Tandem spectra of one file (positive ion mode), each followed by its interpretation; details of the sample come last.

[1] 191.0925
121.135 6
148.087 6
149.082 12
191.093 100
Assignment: Mass differences fit C2H2O to 149.082, HNCO to 148.087. Ion C9H11N4O+, likely [M+H]+ of C9H10N4O; structure open. tR 11.0 min.

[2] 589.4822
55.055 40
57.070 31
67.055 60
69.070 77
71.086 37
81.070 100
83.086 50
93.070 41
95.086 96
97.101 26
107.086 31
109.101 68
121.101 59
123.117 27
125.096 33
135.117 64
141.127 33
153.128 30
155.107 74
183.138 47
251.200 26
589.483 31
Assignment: Small ions: 155.107 C9H15O2+, 135.117 C10H15+, 121.101 C9H13+, 109.101 C8H13+, 95.086 C7H11+, 81.070 C6H9+, 69.070 C5H9+, 67.055 C5H7+. Formula candidates: C37H65O5+, score 0.89. If right, neutral C37H64O5, [M+H]+. tR 10.7 min.

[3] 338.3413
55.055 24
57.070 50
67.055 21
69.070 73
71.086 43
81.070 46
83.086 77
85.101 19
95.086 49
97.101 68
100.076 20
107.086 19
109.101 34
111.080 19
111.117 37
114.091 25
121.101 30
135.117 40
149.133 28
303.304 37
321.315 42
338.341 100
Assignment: Mass differences fit NH3 to 321.315, H2O + NH3 to 303.304. Ion C22H44NO+, likely [M+H]+ of C22H43NO; structure open. Class: Fatty Acyls. tR 10.7 min.

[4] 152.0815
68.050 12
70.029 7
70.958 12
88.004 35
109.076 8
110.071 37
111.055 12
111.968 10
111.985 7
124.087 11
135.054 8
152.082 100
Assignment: Mass differences fit NH3 to 135.054, CO to 124.087, C2H2O to 110.071, HNCO to 109.076. Ion formula probably C7H10N3O+. This scan alone may not settle the call. tR 10.9 min.

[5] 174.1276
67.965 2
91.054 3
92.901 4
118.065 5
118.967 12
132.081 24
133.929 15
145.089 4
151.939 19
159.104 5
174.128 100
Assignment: Mass differences fit C3H6 to 132.081, C4H8 to 118.065. Ion formula C12H16N+; adduct and structure open. This scan alone may not settle the call. tR 10.8 min.

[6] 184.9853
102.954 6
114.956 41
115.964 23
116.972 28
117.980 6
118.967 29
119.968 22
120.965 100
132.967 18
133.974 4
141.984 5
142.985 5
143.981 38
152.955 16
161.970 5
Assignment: Reads as inorganic or metal-containing ion. tR 11.0 min.

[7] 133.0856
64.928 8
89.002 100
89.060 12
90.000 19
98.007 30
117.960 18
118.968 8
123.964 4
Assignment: Ion formula C6H13O3+; adduct and structure open. Possibly formed in the source. Some main peaks are unassigned, so the spectrum may be mixed. tR 11.0 min.

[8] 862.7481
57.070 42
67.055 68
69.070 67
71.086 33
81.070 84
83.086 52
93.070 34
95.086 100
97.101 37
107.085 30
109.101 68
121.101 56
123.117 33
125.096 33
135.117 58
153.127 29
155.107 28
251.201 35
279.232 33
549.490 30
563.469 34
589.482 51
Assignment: Ion C53H100NO7+, likely [M+NH4]+ of C53H96O7; structure open. Class: Glycerolipids. tR 10.7 min.

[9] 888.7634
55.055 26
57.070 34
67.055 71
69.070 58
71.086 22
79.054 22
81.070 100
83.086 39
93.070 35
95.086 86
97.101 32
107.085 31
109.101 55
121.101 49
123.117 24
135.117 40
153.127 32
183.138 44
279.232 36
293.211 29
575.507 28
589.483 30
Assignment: Small ions: 135.117 C10H15+, 121.101 C9H13+, 109.101 C8H13+, 95.086 C7H11+, 83.086 C6H11+, 81.070 C6H9+, 69.070 C5H9+, 67.055 C5H7+. tR 10.7 min.

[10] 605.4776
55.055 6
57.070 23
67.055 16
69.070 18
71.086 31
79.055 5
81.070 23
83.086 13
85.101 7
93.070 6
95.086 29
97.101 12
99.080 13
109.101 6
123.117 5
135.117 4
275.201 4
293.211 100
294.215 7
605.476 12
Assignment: Ion formula probably C37H65O6+. tR 10.8 min.

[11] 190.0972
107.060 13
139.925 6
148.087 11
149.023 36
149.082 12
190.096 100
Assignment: Mass differences fit C2H2O to 148.087. Ion formula probably C10H12N3O+. tR 11.1 min.

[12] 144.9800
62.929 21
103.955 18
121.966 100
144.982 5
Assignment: Reads as inorganic or metal-containing ion. This scan alone may not settle the call. tR 10.8 min.

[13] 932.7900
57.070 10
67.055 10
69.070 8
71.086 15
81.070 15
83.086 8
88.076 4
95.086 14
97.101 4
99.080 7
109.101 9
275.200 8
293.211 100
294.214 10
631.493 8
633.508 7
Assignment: Ion formula probably C57H106NO8+. tR 10.7 min.

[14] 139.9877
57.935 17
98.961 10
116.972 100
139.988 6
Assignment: Reads as inorganic or metal-containing ion. tR 11.0 min.

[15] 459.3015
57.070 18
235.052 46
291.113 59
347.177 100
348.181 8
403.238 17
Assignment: Mass differences fit C4H8 to 403.238. Ion C28H44O3P+, likely [M+H]+ of C28H43O3P; structure open. Class: Benzene and substituted derivatives. tR 11.0 min.
Candidates for C28H43O3P [M+H]+, with the chance of each: bis(2,4-ditert-butylphenyl) hydrogen phosphite, CC(C)(C)c1ccc(OP(O)Oc2ccc(C(C)(C)C)cc2C(C)(C)C)c(C(C)(C)C)c1 (38%) | bis(3,5-ditert-butylphenyl) hydrogen phosphite, CC(C)(C)c1cc(OP(O)Oc2cc(C(C)(C)C)cc(C(C)(C)C)c2)cc(C(C)(C)C)c1 (3%) | bis(3,4-ditert-butylphenyl) hydrogen phosphite, CC(C)(C)c1ccc(OP(O)Oc2ccc(C(C)(C)C)c(C(C)(C)C)c2)cc1C(C)(C)C (3%) | not listed (56%)

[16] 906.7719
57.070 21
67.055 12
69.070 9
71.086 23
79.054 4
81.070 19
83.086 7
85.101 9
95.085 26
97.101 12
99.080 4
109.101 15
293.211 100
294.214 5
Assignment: Ion formula probably C55H104NO8+. tR 10.7 min.

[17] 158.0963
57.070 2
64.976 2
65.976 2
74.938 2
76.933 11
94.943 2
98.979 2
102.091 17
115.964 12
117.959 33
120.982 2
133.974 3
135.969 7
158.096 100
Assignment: Reads as inorganic or metal-containing ion. tR 10.7 min.

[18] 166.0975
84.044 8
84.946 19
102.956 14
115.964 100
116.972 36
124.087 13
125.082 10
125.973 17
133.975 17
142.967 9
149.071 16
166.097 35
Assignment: Mass differences fit NH3 to 149.071, C2H2O to 124.087. Ion formula probably C8H12N3O+. This scan alone may not settle the call. Some main peaks are unassigned, so the spectrum may be mixed. tR 10.9 min.

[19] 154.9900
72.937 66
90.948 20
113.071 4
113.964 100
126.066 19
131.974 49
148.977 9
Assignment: Reads as inorganic or metal-containing ion. tR 11.0 min.

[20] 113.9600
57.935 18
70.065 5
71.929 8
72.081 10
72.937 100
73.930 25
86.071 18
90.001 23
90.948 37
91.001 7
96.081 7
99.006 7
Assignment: Reads as inorganic or metal-containing ion. This scan alone may not settle the call. tR 10.8 min.

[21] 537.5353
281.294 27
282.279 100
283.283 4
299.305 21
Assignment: Tentatively N-[2-(hexadecanoylamino)ethyl]hexadecanamide, CCCCCCCCCCCCCCCC(=O)NCCNC(=O)CCCCCCCCCCCCCCC or a related isomer (C34H68N2O2, [M+H]+). Class: Fatty Acyls. tR 10.7 min.
Candidates for C34H68N2O2 [M+H]+, with the chance of each: N-[2-(hexadecanoylamino)ethyl]hexadecanamide, CCCCCCCCCCCCCCCC(=O)NCCNC(=O)CCCCCCCCCCCCCCC (42%) | not listed (58%)

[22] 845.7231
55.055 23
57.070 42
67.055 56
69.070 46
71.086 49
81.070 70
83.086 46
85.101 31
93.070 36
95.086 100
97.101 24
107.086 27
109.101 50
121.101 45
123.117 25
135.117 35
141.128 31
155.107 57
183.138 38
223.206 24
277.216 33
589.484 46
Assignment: Ion formula probably C53H97O7+. tR 10.7 min.

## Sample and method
MS platform: Q Exactive
This injection: run type: blank
Dataset: ABX 3D Mouse Plates 22-28
Keywords: 3DMouse
